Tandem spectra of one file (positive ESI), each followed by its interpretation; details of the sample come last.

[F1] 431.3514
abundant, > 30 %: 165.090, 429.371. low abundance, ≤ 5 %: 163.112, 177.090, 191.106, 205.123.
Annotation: Ion formula probably C28H47O3+. A better scan would help confirm this. Much of the strong signal is not assigned to this ion. Retention 5.5 min.

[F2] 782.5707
abundant, > 30 %: 664.468 [C38H67NO6P+], 723.541, 752.521 [C42H75NO8P+], 782.564 [C44H81NO8P+ precursor]. less abundant, 5–30 %: 184.073 [C5H15NO4P+], 458.418 [C27H56NO4+], 540.474, 764.555 [C44H79NO7P+]. low abundance, ≤ 5 %: 697.528.
Annotation: Composition C44H81NO8P+; not identified further. Likely class: Glycerophospholipids. Retention 5.3 min.

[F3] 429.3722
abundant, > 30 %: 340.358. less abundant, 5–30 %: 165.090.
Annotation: Composition C29H49O2+; not identified further. A better scan would help confirm this. Much of the strong signal is not assigned to this ion. Retention 5.3 min.

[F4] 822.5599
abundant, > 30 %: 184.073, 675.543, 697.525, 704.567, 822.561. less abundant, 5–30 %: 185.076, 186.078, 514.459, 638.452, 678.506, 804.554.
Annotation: Ion formula probably C46H81NO9P+. A better scan would help confirm this. Retention 5.4 min.

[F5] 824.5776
abundant, > 30 %: 806.567 [C46H81NO8P+], 824.577 [C46H83NO9P+ precursor]. less abundant, 5–30 %: 184.073 [C5H15NO4P+], 219.173 [C15H23O+], 391.284 [C24H39O4+], 413.264 [C19H42O7P+], 564.341, 698.525 [C43H73NO4P+], 758.567 [C42H81NO8P+], 765.505 [C43H74O9P+], 792.592, 810.600, 817.543, 817.577.
Annotation: A weak lead: PC 38:5;O, C46H82NO9P, [M+H]+. Retention 5.2 min.

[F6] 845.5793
abundant, > 30 %: 723.539 [C41H76N2O6P+], 782.566, 845.578 [C48H82N2O8P+ precursor]. less abundant, 5–30 %: 184.073 [C5H15NO4P+], 219.175 [C15H23O+], 540.476 [C36H62NO2+], 664.469, 752.522 [C42H75NO8P+], 764.560 [C44H79NO7P+]. low abundance, ≤ 5 %: 346.173, 458.418 [C27H56NO4+], 564.340, 697.521, 752.580.
Annotation: A weak lead: PC 40:9, C48H78NO8P, [M+NH4]+. Retention 5.3 min.

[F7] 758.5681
abundant, > 30 %: 149.022 [C8H5O3+], 184.072 [C5H15NO4P+], 391.285 [C24H39O4+], 413.267, 436.344 [C26H46NO4+], 758.567 [C42H81NO8P+ precursor]. less abundant, 5–30 %: 167.033 [C8H7O4+], 209.082 [C11H13O4+], 279.159 [C16H23O4+], 301.140 [C11H26O7P+], 352.356 [C23H46NO+], 383.327, 698.512 [C39H73NO7P+], 698.530.
Annotation: C42H81NO8P+; most likely C42H80NO8P as [M+H]+. No structure assigned. Likely class: Glycerophospholipids. Retention 5.2 min.

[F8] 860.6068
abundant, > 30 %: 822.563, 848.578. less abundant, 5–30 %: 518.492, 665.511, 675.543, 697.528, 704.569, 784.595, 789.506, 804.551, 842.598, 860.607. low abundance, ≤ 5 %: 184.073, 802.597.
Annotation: Ion formula probably C46H86NO13+. Much of the strong signal is not assigned to this ion. Retention 5.4 min.

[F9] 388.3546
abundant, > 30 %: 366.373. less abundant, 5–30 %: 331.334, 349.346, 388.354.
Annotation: Composition C24H47NNaO+; not identified further. Another ion of the same compound would help confirm this. Much of the strong signal is not assigned to this ion. Retention 5.5 min.

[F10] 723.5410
abundant, > 30 %: 723.542 [C39H77N2NaO6P+ precursor]. less abundant, 5–30 %: 458.420, 540.475, 664.468 [C36H68NNaO6P+]. low abundance, ≤ 5 %: 146.981, 156.139, 174.148 [C9H20NO2+], 325.309 [C21H41O2+].
Annotation: A weak lead: SM 34:2;O2, C39H77N2O6P, [M+Na]+. Retention 5.3 min.

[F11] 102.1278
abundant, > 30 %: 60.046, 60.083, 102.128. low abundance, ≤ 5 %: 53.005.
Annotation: Ion formula probably C6H16N+. Much of the strong signal is not assigned to this ion. Retention 5.2 min.

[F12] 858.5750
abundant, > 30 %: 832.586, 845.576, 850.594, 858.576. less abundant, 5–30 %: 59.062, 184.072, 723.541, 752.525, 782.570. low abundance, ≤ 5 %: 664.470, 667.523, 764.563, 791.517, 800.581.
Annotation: Ion formula probably C50H76N5O7+. Another ion of the same compound would help confirm this. Much of the strong signal is not assigned to this ion. Retention 5.3 min.

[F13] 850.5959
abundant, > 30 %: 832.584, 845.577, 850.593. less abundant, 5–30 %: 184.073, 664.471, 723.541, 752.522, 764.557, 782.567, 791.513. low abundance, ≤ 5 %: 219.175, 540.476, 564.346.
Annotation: Ion formula probably C48H85NO9P+. Retention 5.3 min.

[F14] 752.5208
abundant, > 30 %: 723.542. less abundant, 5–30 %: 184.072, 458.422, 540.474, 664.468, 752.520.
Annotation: Ion formula probably C42H75NO8P+. A better scan would help confirm this. Much of the strong signal is not assigned to this ion. Retention 5.3 min.

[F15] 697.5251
abundant, > 30 %: 184.073, 675.544, 678.505, 697.525 [C37H75N2NaO6P+ precursor]. less abundant, 5–30 %: 514.458, 638.452 [C34H66NNaO6P+].
Annotation: Ion formula probably C37H75N2NaO6P+. A better scan would help confirm this. Retention 5.4 min.

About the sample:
Organism: Homo sapiens
Sample metadata: material: plasma
Dataset: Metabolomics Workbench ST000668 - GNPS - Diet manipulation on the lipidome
